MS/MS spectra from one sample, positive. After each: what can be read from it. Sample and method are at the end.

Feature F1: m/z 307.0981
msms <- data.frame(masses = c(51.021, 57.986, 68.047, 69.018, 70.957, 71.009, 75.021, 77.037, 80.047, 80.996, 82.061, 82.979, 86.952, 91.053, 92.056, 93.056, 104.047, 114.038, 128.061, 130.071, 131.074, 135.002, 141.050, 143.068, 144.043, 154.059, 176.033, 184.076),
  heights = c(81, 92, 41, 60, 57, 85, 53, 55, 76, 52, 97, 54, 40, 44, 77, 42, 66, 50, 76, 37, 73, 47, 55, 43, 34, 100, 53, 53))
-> Not annotated. It comes off at 29 s.

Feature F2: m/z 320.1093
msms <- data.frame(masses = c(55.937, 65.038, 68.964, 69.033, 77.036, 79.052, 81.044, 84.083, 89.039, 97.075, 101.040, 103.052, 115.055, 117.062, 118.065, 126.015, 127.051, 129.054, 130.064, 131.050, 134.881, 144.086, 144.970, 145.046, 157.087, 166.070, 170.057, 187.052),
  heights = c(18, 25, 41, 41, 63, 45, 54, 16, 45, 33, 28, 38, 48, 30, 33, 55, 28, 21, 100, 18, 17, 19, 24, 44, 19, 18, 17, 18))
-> By mass alone: 118.065 C8H8N+, 89.039 C7H5+. It comes off at 47 s.

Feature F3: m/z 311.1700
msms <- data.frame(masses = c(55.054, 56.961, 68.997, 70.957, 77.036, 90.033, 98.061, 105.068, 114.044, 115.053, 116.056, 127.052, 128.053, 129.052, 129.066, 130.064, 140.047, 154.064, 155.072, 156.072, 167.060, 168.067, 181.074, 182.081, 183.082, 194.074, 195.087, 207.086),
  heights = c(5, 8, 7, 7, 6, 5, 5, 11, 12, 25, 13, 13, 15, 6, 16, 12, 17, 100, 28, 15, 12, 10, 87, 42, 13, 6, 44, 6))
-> By mass alone: 55.054 C4H7+. Formula candidates: C14H23N4O4+, score 0.10. It comes off at 88 s.

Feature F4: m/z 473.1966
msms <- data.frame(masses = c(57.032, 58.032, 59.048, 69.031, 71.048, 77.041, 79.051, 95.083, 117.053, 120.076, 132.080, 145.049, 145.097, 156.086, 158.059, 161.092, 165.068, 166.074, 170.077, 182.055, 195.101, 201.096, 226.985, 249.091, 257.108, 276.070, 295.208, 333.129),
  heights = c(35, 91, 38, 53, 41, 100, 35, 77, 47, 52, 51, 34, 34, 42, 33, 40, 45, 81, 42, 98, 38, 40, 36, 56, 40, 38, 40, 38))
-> By mass alone: 117.053 C5H9O3+, 59.048 C3H7O+. It comes off at 89 s.

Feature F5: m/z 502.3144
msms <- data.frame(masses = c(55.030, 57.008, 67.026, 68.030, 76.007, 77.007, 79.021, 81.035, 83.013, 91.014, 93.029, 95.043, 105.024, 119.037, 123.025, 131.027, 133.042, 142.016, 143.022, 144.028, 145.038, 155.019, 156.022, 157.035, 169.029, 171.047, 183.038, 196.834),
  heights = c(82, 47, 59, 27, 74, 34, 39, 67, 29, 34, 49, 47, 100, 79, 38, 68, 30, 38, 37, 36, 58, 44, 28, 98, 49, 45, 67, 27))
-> Ion formula probably C29H44NO6+. This scan alone may not settle the call. Some main peaks are unassigned, so the spectrum may be mixed. It comes off at 96 s.

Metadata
Species: Antarctic bacteria
MS platform: Agilent QTOF
Preparation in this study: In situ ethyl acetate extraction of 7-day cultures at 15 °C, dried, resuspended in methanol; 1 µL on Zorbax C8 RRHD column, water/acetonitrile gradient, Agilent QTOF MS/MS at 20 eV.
Treatment: lipopolysaccharide (LPS)
Medium: CGA
Dataset: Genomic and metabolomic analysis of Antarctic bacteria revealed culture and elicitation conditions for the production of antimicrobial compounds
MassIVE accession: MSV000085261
